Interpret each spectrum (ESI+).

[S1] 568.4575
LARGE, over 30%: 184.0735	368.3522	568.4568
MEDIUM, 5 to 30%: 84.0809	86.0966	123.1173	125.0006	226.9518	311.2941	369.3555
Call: By mass alone: 123.1173 C9H15+, 86.0966 C5H12N+, 84.0809 C5H10N+. No formula scored well. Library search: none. RT 1126 s.

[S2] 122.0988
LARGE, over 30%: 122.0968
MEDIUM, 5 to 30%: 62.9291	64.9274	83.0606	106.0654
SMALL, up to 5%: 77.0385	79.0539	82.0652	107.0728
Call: C8H12N+; most likely C8H11N as [M+H]+. No structure assigned. Class: Benzene and substituted derivatives. Confidence 0.89. RT 1318 s.
Peak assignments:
m/z 122.0968 C8H12N+ precursor
m/z 107.0728 C7H9N+•
m/z 106.0654 C7H8N+ (loss of CH4)
m/z 82.0652 C5H8N+ (loss of C3H4)
m/z 79.0539 C6H7+ (loss of C2H5N)
m/z 77.0385 C6H5+ (loss of C2H7N)
Chance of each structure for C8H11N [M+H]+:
0.11 2,5-Xylidine, Cc1ccc(C)c(N)c1
0.11 3,5-Xylidine, Cc1cc(C)cc(N)c1
0.09 N,N-Dimethylaniline, CN(C)c1ccccc1
0.09 2,3-Xylidine, Cc1cccc(N)c1C
0.08 2,4-Dimethylaniline, Cc1ccc(N)c(C)c1
0.52 other

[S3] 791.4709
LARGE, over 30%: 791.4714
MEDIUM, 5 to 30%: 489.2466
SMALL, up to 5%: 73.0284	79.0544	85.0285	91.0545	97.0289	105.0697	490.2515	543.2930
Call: By mass alone: 105.0697 C8H9+, 97.0289 C5H5O2+, 91.0545 C7H7+, 85.0285 C4H5O2+, 79.0544 C6H7+, 73.0284 C3H5O2+. No formula scored well. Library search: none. RT 1227 s.

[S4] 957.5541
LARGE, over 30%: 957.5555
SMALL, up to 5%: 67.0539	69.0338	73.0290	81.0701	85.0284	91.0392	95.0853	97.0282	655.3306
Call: By mass alone: 95.0853 C7H11+, 91.0392 C3H7O3+, 85.0284 C4H5O2+, 81.0701 C6H9+, 73.0290 C3H5O2+, 69.0338 C4H5O+, 67.0539 C5H7+. No formula scored well. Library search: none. RT 1251 s.

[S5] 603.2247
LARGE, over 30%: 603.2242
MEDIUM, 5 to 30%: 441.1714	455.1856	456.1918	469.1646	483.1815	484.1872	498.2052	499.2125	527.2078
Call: Mass differences fit C6H10O5 to 441.1714. No formula scored well. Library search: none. RT 1139 s.

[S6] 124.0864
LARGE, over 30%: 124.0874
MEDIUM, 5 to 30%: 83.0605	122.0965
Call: Tentative composition C6H10N3+. RT 1047 s.

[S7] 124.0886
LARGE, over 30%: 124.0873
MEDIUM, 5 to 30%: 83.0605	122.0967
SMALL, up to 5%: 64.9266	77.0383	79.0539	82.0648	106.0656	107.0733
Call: By mass alone: 83.0605 C4H7N2+, 82.0648 C5H8N+, 79.0539 C6H7+, 77.0383 C6H5+. No formula scored well. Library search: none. RT 1285 s.

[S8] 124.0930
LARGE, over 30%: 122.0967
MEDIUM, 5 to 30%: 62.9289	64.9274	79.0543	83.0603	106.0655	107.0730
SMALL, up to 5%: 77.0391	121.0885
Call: No formula scored well. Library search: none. RT 1346 s.

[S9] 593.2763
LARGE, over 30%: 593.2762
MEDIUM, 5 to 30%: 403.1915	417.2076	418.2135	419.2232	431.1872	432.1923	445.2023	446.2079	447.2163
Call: C35H37N4O5+; most likely C35H36N4O5 as [M+H]+. No structure assigned. Class: Tetrapyrroles and derivatives. Confidence 0.82. RT 1159 s.
Peak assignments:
m/z 593.2762 C35H37N4O5+ precursor
m/z 446.2079 C26H28N3O4+ (loss of C9H9NO)
m/z 432.1923 C25H26N3O4+ (loss of C10H11NO)
m/z 418.2135 C25H28N3O3+ (loss of C10H9NO2)

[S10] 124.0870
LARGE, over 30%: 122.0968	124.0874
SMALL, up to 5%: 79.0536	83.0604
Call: Tentative composition C6H10N3+. RT 1170 s.

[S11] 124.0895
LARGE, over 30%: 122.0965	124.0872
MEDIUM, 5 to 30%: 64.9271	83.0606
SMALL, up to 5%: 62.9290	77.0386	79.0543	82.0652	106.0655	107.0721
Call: By mass alone: 79.0543 C6H7+. No formula scored well. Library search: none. RT 1334 s.

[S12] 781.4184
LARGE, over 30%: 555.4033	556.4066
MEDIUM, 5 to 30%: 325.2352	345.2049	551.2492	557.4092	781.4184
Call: Tentative composition C44H61O12+. Another ion of the same compound would help confirm this. Confidence 0.79. RT 1229 s.
Peak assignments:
m/z 781.4184 C44H61O12+ precursor
m/z 555.4033 C35H55O5+
m/z 551.2492 C28H39O11+

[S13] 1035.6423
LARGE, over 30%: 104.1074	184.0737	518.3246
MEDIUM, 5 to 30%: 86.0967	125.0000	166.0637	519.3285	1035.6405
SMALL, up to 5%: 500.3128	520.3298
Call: Likely the lipid LPC 18:3 (C26H48NO7P, [2M+H]+). Another ion of the same compound would help confirm this. Confidence 0.83. RT 1010 s.
Peak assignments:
m/z 1035.6405 C52H97N2O14P2+ precursor
m/z 518.3246 C26H49NO7P+
m/z 500.3128 C26H47NO6P+
m/z 184.0737 C5H15NO4P+
m/z 166.0637 C5H13NO3P+
m/z 125.0000 C2H6O4P+
m/z 104.1074 C5H14NO+
m/z 86.0967 C5H12N+

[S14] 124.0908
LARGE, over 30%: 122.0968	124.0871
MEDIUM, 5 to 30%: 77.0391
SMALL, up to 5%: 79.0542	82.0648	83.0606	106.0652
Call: No formula scored well. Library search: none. RT 1233 s.

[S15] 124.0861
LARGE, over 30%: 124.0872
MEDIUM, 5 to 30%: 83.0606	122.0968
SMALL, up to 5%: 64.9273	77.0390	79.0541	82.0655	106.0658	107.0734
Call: By mass alone: 83.0606 C4H7N2+, 82.0655 C5H8N+, 79.0541 C6H7+, 77.0390 C6H5+. No formula scored well. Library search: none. RT 1288 s.

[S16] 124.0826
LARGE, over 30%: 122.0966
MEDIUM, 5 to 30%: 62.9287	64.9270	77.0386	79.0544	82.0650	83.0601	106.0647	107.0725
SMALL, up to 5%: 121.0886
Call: No formula scored well. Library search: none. RT 1352 s.

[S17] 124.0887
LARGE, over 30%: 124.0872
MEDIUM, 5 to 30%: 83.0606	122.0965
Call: Tentative composition C6H10N3+. RT 1084 s.

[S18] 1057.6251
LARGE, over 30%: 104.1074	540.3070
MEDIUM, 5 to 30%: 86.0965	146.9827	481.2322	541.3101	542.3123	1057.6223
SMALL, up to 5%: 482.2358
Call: Tentative composition C52H96N2NaO14P2+. Another ion of the same compound would help confirm this. Much of the strong signal is not assigned to this ion. RT 1010 s.

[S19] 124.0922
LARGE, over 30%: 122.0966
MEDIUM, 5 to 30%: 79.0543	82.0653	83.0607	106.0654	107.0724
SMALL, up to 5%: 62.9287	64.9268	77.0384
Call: No formula scored well. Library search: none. RT 1303 s.

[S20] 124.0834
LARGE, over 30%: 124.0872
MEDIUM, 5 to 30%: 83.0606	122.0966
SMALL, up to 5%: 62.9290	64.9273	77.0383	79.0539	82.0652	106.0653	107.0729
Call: No formula scored well. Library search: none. RT 1300 s.

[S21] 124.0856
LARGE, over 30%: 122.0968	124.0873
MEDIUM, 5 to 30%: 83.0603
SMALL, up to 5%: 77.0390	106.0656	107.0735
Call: By mass alone: 83.0603 C4H7N2+, 77.0390 C6H5+. No formula scored well. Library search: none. RT 1215 s.

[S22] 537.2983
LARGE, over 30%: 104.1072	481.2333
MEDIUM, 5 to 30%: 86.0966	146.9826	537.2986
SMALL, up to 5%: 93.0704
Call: By mass alone: 104.1072 C5H14NO+, 86.0966 C5H12N+. No formula scored well. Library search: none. RT 1012 s.

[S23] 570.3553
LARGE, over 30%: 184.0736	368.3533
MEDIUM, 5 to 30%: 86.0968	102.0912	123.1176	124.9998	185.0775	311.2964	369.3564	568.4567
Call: Tentative composition C30H53NO7P+. A better scan would help confirm this. Confidence 0.86. RT 1129 s.
Peak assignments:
m/z 368.3533 C23H46NO2+
m/z 311.2964 C20H39O2+
m/z 184.0736 C5H15NO4P+
m/z 124.9998 C2H6O4P+
m/z 123.1176 C9H15+
m/z 102.0912 C5H12NO+
m/z 86.0968 C5H12N+

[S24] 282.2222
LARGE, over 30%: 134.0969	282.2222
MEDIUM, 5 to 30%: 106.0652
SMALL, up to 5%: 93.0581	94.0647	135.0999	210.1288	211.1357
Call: [M+H]+ of C20H27N; best candidate, uncertain: N-phenyl-4-(2,4,4-trimethylpentan-2-yl)aniline, CC(C)(C)CC(C)(C)c1ccc(Nc2ccccc2)cc1. Class: Benzene and substituted derivatives. Confidence 0.56. RT 1141 s.
Peak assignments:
m/z 282.2222 C20H28N+ precursor
m/z 211.1357 C15H17N+•
m/z 210.1288 C15H16N+ (loss of C5H12)
m/z 134.0969 C9H12N+ (loss of C11H16)
m/z 106.0652 C7H8N+ (loss of C13H20)
m/z 94.0647 C6H8N+ (loss of C14H20)
m/z 93.0581 C6H7N+•
Chance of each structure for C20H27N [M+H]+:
0.56 N-phenyl-4-(2,4,4-trimethylpentan-2-yl)aniline, CC(C)(C)CC(C)(C)c1ccc(Nc2ccccc2)cc1
0.10 DBDPA, CC(C)(C)c1ccc(Nc2ccc(C(C)(C)C)cc2)cc1
0.06 4-(2-methylheptan-2-yl)-N-phenylaniline, CCCCCC(C)(C)c1ccc(Nc2ccccc2)cc1
0.28 other

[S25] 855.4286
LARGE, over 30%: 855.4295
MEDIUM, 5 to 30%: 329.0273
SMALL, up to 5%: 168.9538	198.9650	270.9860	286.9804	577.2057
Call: Tentative composition C48H64NaO12+. A better scan would help confirm this. Confidence 0.87. RT 1246 s.
Peak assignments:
m/z 855.4295 C48H64NaO12+ precursor
m/z 329.0273 C14H10NaO8+

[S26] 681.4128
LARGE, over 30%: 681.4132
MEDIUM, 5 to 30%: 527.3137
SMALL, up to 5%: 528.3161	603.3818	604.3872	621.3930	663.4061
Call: [M+Na]+ of C42H58O6, probably Fucoxanthin, CC(=O)OC1CC(C)(C)C(=C=CC(C)=CC=CC(C)=CC=CC=C(C)C=CC=C(C)C(=O)CC23OC2(C)CC(O)CC3(C)C)C(C)(O)C1. Class: Prenol lipids. Confidence 0.79. RT 1144 s.
Peak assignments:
m/z 681.4132 C42H58NaO6+ precursor
m/z 663.4061 C42H56NaO5+ (loss of H2O)
m/z 621.3930 C40H54NaO4+ (loss of C2H4O2)
m/z 603.3818 C40H52NaO3+ (loss of C2H6O3)
m/z 527.3137 C33H44NaO4+ (loss of C9H14O2)
Chance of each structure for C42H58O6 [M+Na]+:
0.79 Fucoxanthin, CC(=O)OC1CC(C)(C)C(=C=CC(C)=CC=CC(C)=CC=CC=C(C)C=CC=C(C)C(=O)CC23OC2(C)CC(O)CC3(C)C)C(C)(O)C1
0.03 CC(=O)OC1CC(C)(C)C2(C=CC(C)=CC=CC(C)=CC=CC=C(C)C=CC=C(C)C(=O)CC34OC3(C)CC(O)CC4(C)C)OC2(C)C1
0.18 other

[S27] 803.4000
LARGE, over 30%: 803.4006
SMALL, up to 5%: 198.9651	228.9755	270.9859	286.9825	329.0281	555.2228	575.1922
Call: Tentative composition C44H60NaO12+. A better scan would help confirm this. Confidence 0.79. RT 1230 s.
Peak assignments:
m/z 803.4006 C44H60NaO12+ precursor
m/z 575.1922 C30H32NaO10+
m/z 329.0281 C14H10NaO8+

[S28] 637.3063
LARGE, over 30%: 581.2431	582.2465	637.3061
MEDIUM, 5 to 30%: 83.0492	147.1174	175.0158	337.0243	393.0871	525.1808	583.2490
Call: Tentative composition C33H51O8P2+. Confidence 0.70. RT 1125 s.
Peak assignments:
m/z 637.3061 C33H51O8P2+ precursor
m/z 581.2431 C29H43O8P2+ (loss of C4H8)
m/z 525.1808 C25H35O8P2+ (loss of C8H16)
m/z 393.0871 C15H23O8P2+
m/z 337.0243 C11H15O8P2+
m/z 175.0158 C6H8O4P+
m/z 147.1174 C11H15+
m/z 83.0492 C5H7O+
Chance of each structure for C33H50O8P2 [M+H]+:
0.48 CC(C)(C)c1ccc(OP2(=O)OCC3(CO2)COP(=O)(Oc2ccc(C(C)(C)C)cc2C(C)(C)C)OC3)c(C(C)(C)C)c1
0.52 other

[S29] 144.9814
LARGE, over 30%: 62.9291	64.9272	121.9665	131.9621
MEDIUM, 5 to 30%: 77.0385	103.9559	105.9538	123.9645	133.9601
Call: Likely inorganic or metal-containing ion. Confidence 0.80. RT 1330 s.

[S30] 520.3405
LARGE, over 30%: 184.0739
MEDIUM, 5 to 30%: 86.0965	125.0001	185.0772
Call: Likely the lipid LPC 18:2 (C26H50NO7P, [M+H]+). Confidence 0.84. RT 1076 s.
Peak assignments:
m/z 184.0739 C5H15NO4P+
m/z 125.0001 C2H6O4P+
m/z 86.0965 C5H12N+

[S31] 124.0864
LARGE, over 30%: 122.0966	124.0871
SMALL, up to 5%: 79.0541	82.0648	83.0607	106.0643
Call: C6H10N3+; most likely C6H9N3 as [M+H]+. No structure assigned. RT 1242 s.

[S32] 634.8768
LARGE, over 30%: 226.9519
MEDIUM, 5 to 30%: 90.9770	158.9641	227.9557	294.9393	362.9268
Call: Likely inorganic or metal-containing ion. Confidence 0.80. RT 1326 s.

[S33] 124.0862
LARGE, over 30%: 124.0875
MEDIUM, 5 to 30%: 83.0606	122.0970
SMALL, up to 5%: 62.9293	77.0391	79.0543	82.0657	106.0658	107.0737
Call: By mass alone: 83.0606 C4H7N2+, 82.0657 C5H8N+, 79.0543 C6H7+, 77.0391 C6H5+. No formula scored well. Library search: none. RT 1309 s.

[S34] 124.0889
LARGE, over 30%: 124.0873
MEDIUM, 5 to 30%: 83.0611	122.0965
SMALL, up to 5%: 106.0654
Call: Tentative composition C6H10N3+. RT 1147 s.

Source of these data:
Source: Pseudo-nitzschia multistriata
Mass spectrometer: Bruker Daltonics maXis series
Preparation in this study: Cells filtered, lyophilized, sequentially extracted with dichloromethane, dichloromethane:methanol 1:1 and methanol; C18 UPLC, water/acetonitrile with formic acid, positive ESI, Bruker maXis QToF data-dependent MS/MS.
This injection: material: cell pellet endo-metabolites; medium: artificial sea water
Data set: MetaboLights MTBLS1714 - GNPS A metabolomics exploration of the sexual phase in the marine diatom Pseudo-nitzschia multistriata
Tags: GNPS Metabolomics MetaboLights
